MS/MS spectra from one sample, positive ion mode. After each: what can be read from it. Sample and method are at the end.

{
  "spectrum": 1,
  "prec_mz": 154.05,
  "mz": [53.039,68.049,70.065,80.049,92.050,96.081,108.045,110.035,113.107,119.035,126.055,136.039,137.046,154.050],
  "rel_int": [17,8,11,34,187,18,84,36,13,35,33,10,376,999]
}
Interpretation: By mass alone: 137.046 C5H5N4O+, 126.055 C6H8NO2+, 110.035 C4H4N3O+, 108.045 C6H6NO+, 92.050 C6H6N+, 80.049 C5H6N+. Retention 568 s.

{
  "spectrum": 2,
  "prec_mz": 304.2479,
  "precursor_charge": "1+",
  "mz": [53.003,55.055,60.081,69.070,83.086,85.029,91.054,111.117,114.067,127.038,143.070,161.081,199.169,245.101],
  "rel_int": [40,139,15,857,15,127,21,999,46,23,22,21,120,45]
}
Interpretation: By mass alone: 111.117 C8H15+, 85.029 C4H5O2+, 69.070 C5H9+, 55.055 C4H7+. Retention 553 s.

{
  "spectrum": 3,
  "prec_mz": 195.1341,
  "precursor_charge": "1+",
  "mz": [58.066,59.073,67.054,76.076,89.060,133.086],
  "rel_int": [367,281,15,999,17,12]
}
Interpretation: By mass alone: 76.076 C3H10NO+, 58.066 C3H8N+. Retention 570 s.

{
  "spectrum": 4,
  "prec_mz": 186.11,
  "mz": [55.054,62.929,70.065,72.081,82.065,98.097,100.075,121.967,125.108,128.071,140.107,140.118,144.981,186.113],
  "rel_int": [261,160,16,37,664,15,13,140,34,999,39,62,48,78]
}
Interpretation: By mass alone: 140.118 C7H14N3+, 128.071 C6H10NO2+. Retention 551 s.

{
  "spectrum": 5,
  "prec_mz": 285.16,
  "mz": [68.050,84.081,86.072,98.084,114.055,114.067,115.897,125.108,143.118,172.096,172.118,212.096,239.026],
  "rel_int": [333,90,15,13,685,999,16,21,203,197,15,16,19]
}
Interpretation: By mass alone: 114.055 C5H8NO2+, 84.081 C5H10N+, 68.050 C4H6N+. Retention 552 s.

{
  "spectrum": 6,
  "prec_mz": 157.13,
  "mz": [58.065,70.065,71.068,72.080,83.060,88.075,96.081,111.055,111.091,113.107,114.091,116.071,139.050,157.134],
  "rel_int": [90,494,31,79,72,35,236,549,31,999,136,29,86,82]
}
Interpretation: By mass alone: 113.107 C6H13N2+, 83.060 C4H7N2+. Retention 566 s.

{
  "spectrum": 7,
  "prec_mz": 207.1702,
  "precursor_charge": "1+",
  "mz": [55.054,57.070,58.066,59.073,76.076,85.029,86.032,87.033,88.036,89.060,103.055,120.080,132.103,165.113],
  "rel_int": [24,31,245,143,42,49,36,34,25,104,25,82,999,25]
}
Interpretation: By mass alone: 132.103 C6H14NO2+, 89.060 C4H9O2+, 58.066 C3H8N+. Retention 569 s.

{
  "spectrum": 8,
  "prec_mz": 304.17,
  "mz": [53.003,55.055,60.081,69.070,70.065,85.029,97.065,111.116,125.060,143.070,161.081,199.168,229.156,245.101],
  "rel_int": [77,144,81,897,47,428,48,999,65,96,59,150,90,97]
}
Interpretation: By mass alone: 125.060 C7H9O2+, 111.116 C8H15+, 85.029 C4H5O2+, 69.070 C5H9+, 60.081 C3H10N+, 55.055 C4H7+. Retention 565 s.

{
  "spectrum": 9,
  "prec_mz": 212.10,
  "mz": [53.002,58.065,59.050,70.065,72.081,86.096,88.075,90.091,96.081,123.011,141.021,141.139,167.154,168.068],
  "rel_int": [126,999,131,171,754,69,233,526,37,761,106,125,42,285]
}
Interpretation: By mass alone: 90.091 C4H12NO+, 88.075 C4H10NO+, 86.096 C5H12N+, 72.081 C4H10N+, 70.065 C4H8N+, 59.050 C3H7O+, 58.065 C3H8N+. Retention 547 s.

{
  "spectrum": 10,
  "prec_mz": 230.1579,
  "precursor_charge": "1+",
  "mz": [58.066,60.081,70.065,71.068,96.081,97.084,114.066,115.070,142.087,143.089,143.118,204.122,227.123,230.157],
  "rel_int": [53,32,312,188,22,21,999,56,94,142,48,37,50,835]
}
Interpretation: Tentative composition C11H21N2O3+. The selected precursor is its M+1 isotope peak. Retention 551 s.

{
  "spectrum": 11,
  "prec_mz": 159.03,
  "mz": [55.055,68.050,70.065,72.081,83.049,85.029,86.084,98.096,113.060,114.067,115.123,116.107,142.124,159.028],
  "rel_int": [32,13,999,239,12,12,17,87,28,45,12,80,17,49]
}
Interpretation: By mass alone: 70.065 C4H8N+. Retention 563 s.

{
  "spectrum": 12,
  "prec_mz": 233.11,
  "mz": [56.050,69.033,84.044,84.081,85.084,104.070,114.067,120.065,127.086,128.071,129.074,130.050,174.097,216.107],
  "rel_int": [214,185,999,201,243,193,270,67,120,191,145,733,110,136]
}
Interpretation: By mass alone: 120.065 C4H10NO3+, 104.070 C4H10NO2+, 56.050 C3H6N+. Retention 558 s.

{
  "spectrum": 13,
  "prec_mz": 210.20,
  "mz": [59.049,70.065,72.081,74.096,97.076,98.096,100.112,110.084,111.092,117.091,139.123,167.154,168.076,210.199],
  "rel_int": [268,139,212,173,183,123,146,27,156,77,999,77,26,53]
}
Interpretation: Not annotated. Retention 565 s.

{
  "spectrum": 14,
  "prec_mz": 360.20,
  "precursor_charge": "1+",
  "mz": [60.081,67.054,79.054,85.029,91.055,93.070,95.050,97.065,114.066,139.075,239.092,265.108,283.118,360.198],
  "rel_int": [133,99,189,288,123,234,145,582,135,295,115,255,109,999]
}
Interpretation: By mass alone: 114.066 C4H8N3O+, 97.065 C6H9O+, 95.050 C6H7O+, 93.070 C7H9+, 91.055 C7H7+, 85.029 C4H5O2+, 79.054 C6H7+, 67.054 C5H7+, 60.081 C3H10N+. Retention 555 s.

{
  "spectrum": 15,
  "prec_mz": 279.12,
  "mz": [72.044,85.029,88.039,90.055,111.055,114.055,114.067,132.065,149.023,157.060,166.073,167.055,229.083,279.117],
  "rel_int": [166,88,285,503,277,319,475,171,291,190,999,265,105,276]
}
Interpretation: By mass alone: 166.073 C6H8N5O+, 157.060 C6H9N2O3+, 114.055 C5H8NO2+, 111.055 C5H7N2O+, 90.055 C3H8NO2+, 88.039 C3H6NO2+, 85.029 C4H5O2+, 72.044 C3H6NO+. Retention 552 s.

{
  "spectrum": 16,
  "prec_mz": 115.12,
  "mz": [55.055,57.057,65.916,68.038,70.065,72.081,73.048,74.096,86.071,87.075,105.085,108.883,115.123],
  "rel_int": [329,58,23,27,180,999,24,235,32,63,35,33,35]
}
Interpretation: No annotation. Retention 560 s.

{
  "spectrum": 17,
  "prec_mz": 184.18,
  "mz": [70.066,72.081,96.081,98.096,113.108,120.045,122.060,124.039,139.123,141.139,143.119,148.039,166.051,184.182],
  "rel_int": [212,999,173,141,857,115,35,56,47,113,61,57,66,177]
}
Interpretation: By mass alone: 141.139 C8H17N2+, 113.108 C6H13N2+, 98.096 C6H12N+, 96.081 C6H10N+, 72.081 C4H10N+, 70.066 C4H8N+. Retention 569 s.

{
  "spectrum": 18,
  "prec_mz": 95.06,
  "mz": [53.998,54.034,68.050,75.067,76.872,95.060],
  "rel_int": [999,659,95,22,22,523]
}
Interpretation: By mass alone: 68.050 C4H6N+, 54.034 C3H4N+. Retention 568 s.

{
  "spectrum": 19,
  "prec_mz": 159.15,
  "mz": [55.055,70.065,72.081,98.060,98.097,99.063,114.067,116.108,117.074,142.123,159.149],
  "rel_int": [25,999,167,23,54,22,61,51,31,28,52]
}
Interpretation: By mass alone: 116.108 C6H14NO+, 98.097 C6H12N+, 72.081 C4H10N+, 70.065 C4H8N+. Retention 558 s.

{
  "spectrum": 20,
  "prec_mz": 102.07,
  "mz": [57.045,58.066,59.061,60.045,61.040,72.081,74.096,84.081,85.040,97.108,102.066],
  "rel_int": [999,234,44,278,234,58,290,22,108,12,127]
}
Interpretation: Not annotated. Retention 554 s.

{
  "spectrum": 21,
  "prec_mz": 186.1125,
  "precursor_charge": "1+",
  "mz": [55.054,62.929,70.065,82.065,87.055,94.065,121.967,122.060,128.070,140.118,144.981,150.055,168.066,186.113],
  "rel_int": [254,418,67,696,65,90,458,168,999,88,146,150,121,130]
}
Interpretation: By mass alone: 140.118 C7H14N3+, 94.065 C6H8N+, 82.065 C5H8N+, 70.065 C4H8N+, 55.054 C4H7+. Retention 567 s.

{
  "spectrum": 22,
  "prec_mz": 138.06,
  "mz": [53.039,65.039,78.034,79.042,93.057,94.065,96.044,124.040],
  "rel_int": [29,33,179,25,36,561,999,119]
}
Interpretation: No confident match or formula. Retention 544 s.

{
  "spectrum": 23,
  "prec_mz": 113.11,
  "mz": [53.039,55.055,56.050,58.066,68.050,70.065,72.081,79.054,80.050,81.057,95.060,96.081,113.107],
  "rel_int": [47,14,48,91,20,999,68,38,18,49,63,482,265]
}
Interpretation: Not annotated. Retention 544 s.

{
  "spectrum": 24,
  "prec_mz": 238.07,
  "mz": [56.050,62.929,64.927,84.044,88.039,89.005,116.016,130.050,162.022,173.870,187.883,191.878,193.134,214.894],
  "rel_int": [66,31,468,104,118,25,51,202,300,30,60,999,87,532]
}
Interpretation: By mass alone: 130.050 C5H8NO3+, 88.039 C3H6NO2+, 84.044 C4H6NO+, 56.050 C3H6N+. Retention 567 s.

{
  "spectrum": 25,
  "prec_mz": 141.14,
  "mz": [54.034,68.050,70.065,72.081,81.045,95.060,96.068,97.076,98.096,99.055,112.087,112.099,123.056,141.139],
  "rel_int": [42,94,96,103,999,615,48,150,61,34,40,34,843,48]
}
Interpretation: By mass alone: 98.096 C6H12N+, 97.076 C5H9N2+, 72.081 C4H10N+, 70.065 C4H8N+, 68.050 C4H6N+. Retention 566 s.

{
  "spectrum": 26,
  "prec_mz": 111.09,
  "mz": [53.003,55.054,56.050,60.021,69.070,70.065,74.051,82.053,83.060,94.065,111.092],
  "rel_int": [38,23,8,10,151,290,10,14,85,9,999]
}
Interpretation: By mass alone: 83.060 C4H7N2+, 70.065 C4H8N+, 69.070 C5H9+, 55.054 C4H7+. Retention 557 s.

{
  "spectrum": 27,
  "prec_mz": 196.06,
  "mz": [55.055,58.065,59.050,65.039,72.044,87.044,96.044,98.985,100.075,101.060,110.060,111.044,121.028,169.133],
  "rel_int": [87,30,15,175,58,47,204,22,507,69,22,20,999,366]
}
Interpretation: By mass alone: 101.060 C5H9O2+, 96.044 C5H6NO+, 72.044 C3H6NO+, 65.039 C5H5+, 55.055 C4H7+. Retention 566 s.

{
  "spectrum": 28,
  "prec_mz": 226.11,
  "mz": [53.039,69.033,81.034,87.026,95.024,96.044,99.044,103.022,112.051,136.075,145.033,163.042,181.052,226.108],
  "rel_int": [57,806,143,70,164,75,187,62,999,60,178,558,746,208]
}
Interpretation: By mass alone: 53.039 C4H5+. Retention 552 s.

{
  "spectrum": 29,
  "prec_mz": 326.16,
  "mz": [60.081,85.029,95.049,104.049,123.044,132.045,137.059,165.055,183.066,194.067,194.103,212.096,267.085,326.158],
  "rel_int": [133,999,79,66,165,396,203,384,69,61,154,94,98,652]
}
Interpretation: By mass alone: 123.044 C7H7O2+, 104.049 C7H6N+, 85.029 C4H5O2+, 60.081 C3H10N+. Retention 568 s.

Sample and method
Sample origin: Homo sapiens
Instrument: Q Exactive
Study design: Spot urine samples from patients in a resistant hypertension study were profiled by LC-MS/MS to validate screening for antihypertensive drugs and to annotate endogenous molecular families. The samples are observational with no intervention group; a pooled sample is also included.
Method: pHILIC, Q Exactive, positive mode MS/MS
Extract: chloroform/methanol/water (1:3:1)
Smoking: ExSmoker
Clinical group: resistant hypertension patients
Material: urine
Dataset: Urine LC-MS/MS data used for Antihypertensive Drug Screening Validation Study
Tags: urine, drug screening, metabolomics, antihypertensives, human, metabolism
